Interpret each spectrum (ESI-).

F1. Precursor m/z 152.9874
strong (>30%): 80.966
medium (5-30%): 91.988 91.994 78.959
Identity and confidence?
Reads as inorganic or metal-containing ion. It comes off at 384 s. Collision energy 53.

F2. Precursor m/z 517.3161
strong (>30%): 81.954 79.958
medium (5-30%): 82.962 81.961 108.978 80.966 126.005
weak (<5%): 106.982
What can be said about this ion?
Likely formula C30H46O7 ([M-H]-, ion C30H45O7-). The spectrum may be mixed. It comes off at 436 s. Collision energy 53.

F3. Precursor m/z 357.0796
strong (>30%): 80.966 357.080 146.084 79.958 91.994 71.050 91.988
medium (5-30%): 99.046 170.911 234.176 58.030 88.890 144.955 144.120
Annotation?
Low-mass fragments fit 71.050 C4H7O-, 58.030 C2H4NO-. No formula scored well. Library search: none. It comes off at 378 s. Collision energy 53.

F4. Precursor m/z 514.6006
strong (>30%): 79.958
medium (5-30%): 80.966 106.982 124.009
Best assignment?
Reads as inorganic or metal-containing ion. The spectrum may be mixed. It comes off at 367 s. Collision energy 53.

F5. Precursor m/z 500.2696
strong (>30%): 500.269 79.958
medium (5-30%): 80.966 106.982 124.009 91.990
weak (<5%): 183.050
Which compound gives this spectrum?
Likely CC(CC(=O)NCCS(=O)(=O)O)C1CCC2C3C(O)CC4CC(O)CCC4(C)C3CC(O)C12C or a close isomer (C25H43NO7S, [M-H]-). Likely class: Steroids and steroid derivatives. It comes off at 437 s. Collision energy 53.
Ranked candidates for C25H43NO7S [M-H]-: CC(CC(=O)NCCS(=O)(=O)O)C1CCC2C3C(O)CC4CC(O)CCC4(C)C3CC(O)C12C (0.16) | CC(CC(=O)NCCS(=O)(=O)O)C1CCC2C3C(O)C(O)C4CC(O)CCC4(C)C3CCC12C (in silico) (0.04) | CC12CCC(O)CC1CC(O)C1C2CC(O)C2(C)C(CCCC(=O)NCCS(=O)(=O)O)CCC12 (0.03) | none of these (0.77)
Peak assignments: 80.966: HO3S- | 500.269: C25H42NO7S- (precursor)

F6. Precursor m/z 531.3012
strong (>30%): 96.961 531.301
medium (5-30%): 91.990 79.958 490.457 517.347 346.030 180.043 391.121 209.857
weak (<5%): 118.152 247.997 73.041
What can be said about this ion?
Likely formula C27H48O8S ([M-H]-, ion C27H47O8S-). Likely class: Steroids and steroid derivatives. It comes off at 371 s. Collision energy 53.
Ranked candidates for C27H48O8S [M-H]-: CC(C)C(O)CCC(C)C1CC(OS(=O)(=O)O)C2C3CC(O)C4(O)CC(O)CCC4(C)C3CCC12C (0.12) | 5b-Cyprinol sulfate, CC(CCCC(CO)COS(=O)(=O)O)C1CCC2C3C(O)CC4CC(O)CCC4(C)C3CC(O)C12C (0.08) | CC(C)CCCC(C)C1C(OS(=O)(=O)O)C(O)C2C3CC(O)C4(O)CC(O)CCC4(C)C3CCC21C (0.05) | CC(CCCC(CO)COS(=O)(=O)O)C1CCC2C3C(O)CC4CC(O)CCC4(C)C3C(O)CC12C (0.04) | CC(C)C(CCC(C)C1CC(O)C2C3CC(O)C4(O)CC(O)CCC4(C)C3CCC12C)OS(=O)(=O)O (0.03) | none of these (0.68)
Peak assignments: 96.961: HO4S- | 531.301: C27H47O8S- (precursor)

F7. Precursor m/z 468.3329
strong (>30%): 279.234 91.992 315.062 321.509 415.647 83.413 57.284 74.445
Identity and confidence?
Tentatively the lipid CAR 18:2 (C25H45NO4, [M+HCOO]-). Some main peaks are unassigned, so the spectrum may be mixed. It comes off at 312 s. Collision energy 53.

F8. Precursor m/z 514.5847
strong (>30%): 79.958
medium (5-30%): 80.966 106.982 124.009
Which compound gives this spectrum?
Reads as inorganic or metal-containing ion. The spectrum may be mixed. It comes off at 433 s. Collision energy 53.

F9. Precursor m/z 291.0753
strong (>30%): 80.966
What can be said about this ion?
The ion is C8H19O9S-. It comes off at 456 s. Collision energy 53.
Peak assignments: 80.966: HO3S-

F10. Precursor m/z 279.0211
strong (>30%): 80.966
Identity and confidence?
Tentative formulas, best first: C6H15O8S2- (score 0.34, explains 81%). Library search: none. It comes off at 453 s. Collision energy 53.

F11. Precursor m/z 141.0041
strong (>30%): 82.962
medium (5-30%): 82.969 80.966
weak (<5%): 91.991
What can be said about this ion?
Reads as inorganic or metal-containing ion. It comes off at 453 s. Collision energy 53.

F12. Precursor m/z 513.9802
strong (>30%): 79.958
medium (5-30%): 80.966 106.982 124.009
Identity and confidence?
Reads as inorganic or metal-containing ion. The spectrum may be mixed. It comes off at 367 s. Collision energy 53.

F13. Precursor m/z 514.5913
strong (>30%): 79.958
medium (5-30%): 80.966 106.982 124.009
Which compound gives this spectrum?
Reads as inorganic or metal-containing ion. The spectrum may be mixed. It comes off at 371 s. Collision energy 53.

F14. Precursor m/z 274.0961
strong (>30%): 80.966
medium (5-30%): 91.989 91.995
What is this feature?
Tentative formulas, best first: C8H20NO7S- (score 0.31, explains 40%). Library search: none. It comes off at 485 s. Collision energy 53.

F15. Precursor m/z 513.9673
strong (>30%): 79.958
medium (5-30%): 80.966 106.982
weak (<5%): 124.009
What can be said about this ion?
Reads as inorganic or metal-containing ion. The spectrum may be mixed. It comes off at 371 s. Collision energy 53.

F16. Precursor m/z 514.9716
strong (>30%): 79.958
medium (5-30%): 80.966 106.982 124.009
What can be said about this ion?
Reads as inorganic or metal-containing ion. The spectrum may be mixed. It comes off at 427 s. Collision energy 53.

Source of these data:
Species: Mus musculus
MS platform: Thermo Q Exactive Orbitrap
Dose: 3 µg per mouse
Treatment: intracerebroventricular leptin
Material: duodenum intestinal content
Time: 4 h after injection
Run details: treatment group: Leptin; sample source: Intestinal content
Project: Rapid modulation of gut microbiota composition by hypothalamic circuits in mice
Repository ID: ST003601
